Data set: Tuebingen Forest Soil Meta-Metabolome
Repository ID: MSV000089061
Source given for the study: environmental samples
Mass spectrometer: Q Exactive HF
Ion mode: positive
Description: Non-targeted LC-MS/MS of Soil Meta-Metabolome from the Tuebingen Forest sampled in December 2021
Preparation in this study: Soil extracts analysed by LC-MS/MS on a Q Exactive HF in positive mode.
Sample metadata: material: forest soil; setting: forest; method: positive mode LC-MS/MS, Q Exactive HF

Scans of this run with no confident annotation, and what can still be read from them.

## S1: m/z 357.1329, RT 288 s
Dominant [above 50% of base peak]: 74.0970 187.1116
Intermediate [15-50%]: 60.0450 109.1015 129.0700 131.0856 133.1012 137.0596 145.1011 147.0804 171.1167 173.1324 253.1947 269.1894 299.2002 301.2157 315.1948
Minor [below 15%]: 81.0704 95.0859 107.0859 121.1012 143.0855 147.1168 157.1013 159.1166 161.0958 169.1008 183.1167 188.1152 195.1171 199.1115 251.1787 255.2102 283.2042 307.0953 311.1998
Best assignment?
Main product ions: 187.1116 C13H15O+, 109.1015 C8H13+. Best ion formula, uncertain: C20H21O6+.

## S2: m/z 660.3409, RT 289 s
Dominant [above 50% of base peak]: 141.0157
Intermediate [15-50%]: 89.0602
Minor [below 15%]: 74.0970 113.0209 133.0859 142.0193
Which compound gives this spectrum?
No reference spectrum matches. Formula: undetermined. Small ions: 89.0602 C4H9O2+. Possible markers: 89.0602 (polyethylene glycol unit).

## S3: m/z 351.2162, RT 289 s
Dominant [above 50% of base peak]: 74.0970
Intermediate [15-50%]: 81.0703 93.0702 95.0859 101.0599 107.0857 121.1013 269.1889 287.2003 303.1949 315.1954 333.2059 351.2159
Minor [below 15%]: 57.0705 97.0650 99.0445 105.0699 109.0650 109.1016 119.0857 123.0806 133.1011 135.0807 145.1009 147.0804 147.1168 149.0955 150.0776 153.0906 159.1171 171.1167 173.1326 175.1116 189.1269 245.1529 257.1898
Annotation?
Fragments: 333.2059 C20H29O4+, 107.0857 C8H11+. Likely formula C20H30O5 ([M+H]+, ion C20H31O5+).

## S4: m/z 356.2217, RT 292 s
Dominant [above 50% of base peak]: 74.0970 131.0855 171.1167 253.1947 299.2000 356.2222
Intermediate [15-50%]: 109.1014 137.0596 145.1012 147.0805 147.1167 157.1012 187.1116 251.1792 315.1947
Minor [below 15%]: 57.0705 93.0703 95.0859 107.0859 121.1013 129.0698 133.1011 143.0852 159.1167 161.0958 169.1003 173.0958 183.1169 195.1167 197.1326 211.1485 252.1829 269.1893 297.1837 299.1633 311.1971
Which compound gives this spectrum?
Main product ions: 253.1947 C19H25+, 251.1792 C19H23+, 187.1116 C13H15O+, 74.0970 C4H12N+. Best ion formula, uncertain: C22H30NO3+.

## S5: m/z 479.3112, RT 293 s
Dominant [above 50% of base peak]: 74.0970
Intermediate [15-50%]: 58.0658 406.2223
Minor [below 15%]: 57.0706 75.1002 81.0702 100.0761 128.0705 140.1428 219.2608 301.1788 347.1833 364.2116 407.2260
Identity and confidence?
Best ion formula, uncertain: C26H43N2O6+. Another ion of the same compound would help confirm this.

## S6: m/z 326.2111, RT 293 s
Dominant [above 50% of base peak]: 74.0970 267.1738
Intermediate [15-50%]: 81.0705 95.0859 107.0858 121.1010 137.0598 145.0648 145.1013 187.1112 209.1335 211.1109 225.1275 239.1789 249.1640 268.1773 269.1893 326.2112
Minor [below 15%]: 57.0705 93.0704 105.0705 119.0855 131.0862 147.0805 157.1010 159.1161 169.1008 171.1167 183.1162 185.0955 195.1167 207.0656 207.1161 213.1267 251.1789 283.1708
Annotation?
Fragment formulas: 267.1738 C19H23O+, 74.0970 C4H12N+. Best ion formula, uncertain: C21H28NO2+.

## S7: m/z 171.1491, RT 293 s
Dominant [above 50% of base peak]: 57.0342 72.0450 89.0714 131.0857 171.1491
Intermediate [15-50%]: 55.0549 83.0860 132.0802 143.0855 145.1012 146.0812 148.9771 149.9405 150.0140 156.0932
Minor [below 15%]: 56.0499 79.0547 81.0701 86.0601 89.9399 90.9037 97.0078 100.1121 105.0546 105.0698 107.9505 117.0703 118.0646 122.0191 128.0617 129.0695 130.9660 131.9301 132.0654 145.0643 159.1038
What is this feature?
Peaks explained: 89.0714 C3H9N2O+, 72.0450 C3H6NO+, 57.0342 C3H5O+. Likely formula C9H18N2O ([M+H]+, ion C9H19N2O+).

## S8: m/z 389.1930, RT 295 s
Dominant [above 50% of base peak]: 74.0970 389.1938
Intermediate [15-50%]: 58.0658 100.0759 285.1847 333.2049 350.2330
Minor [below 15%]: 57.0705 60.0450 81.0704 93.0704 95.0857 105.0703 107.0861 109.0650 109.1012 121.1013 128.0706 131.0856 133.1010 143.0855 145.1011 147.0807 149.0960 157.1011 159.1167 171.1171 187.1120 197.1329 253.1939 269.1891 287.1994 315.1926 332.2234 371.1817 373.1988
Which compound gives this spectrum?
Main product ions: 333.2049 C18H30NaO4+, 285.1847 C19H25O2+, 109.1012 C8H13+, 107.0861 C8H11+, 95.0857 C7H11+, 93.0704 C7H9+. Best ion formula, uncertain: C20H30NaO6+.

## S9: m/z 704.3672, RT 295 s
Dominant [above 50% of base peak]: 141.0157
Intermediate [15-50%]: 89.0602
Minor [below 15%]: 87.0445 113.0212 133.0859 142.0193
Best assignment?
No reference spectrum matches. Formula: undetermined. Small ions: 89.0602 C4H9O2+. Possible markers: 89.0602 (polyethylene glycol unit).

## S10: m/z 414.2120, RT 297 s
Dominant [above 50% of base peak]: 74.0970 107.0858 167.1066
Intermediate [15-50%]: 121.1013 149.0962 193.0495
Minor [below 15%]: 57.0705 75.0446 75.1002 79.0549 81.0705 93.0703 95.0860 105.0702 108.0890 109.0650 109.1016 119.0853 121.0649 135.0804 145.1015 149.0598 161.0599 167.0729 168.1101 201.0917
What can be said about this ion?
Assigned ions: 193.0495 C10H9O4+, 167.1066 C10H15O2+, 135.0804 C9H11O+, 107.0858 C8H11+, 93.0703 C7H9+, 57.0705 C4H9+. Best ion formula, uncertain: C20H32NO8+.

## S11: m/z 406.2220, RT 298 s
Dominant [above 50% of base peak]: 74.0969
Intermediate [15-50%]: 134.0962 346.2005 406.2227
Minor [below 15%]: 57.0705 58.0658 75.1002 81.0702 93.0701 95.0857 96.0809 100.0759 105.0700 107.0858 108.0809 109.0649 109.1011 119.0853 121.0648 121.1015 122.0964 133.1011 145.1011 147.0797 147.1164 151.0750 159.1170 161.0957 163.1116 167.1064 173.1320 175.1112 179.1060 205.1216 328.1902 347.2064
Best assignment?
Peaks explained: 134.0962 C9H12N+, 74.0969 C4H12N+. Best ion formula, uncertain: C22H32NO6+.

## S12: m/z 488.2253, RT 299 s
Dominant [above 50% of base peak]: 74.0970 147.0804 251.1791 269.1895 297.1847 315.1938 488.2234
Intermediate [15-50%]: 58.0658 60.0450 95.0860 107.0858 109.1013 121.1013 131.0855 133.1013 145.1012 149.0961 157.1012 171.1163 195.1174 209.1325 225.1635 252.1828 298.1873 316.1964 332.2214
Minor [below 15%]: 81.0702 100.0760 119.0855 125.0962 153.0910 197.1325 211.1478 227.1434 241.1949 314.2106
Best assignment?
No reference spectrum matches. Formula: undetermined. Small ions: 109.1013 C8H13+, 107.0858 C8H11+, 100.0760 C5H10NO+, 95.0860 C7H11+, 74.0970 C4H12N+.

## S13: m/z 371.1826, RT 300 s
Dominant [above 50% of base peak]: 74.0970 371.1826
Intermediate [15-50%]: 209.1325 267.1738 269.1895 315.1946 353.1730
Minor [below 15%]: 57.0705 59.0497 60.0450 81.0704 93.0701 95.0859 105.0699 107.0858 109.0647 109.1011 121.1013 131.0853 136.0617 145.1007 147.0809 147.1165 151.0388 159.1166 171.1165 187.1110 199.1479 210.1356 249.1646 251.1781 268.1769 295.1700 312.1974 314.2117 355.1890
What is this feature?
Assigned ions: 267.1738 C19H23O+, 209.1325 C16H17+. Likely formula C20H28O5 ([M+Na]+, ion C20H28NaO5+).

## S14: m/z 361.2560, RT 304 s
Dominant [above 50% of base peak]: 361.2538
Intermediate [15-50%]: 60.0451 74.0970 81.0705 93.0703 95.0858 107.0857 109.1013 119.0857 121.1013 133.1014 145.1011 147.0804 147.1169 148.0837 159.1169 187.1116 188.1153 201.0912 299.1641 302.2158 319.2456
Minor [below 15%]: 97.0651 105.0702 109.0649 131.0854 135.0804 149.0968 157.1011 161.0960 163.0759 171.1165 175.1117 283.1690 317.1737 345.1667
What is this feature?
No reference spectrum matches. Formula: undetermined. Neutral losses: C2H2O to 319.2456. Small ions: 109.1013 C8H13+, 107.0857 C8H11+, 95.0858 C7H11+, 93.0703 C7H9+, 74.0970 C4H12N+.

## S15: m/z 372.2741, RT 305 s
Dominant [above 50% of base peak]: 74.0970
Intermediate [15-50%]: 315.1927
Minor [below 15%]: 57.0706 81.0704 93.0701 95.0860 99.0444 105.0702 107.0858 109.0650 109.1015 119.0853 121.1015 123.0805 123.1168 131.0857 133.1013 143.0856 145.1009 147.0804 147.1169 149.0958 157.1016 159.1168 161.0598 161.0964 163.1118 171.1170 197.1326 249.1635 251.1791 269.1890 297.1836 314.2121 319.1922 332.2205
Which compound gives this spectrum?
Best ion formula, uncertain: C20H38NO5+.

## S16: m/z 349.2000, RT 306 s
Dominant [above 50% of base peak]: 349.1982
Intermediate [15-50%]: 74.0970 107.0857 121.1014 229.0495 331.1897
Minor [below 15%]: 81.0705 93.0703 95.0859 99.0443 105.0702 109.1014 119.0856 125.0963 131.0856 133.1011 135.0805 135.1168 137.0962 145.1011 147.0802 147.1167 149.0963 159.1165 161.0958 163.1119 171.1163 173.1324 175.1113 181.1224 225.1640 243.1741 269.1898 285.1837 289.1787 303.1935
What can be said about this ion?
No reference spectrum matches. Formula: undetermined. Neutral losses: H2O to 331.1897, C2H4O2 to 289.1787, CH2O2 + H2O to 285.1837. Small ions: 135.0805 C9H11O+, 107.0857 C8H11+, 95.0859 C7H11+, 93.0703 C7H9+, 74.0970 C4H12N+.
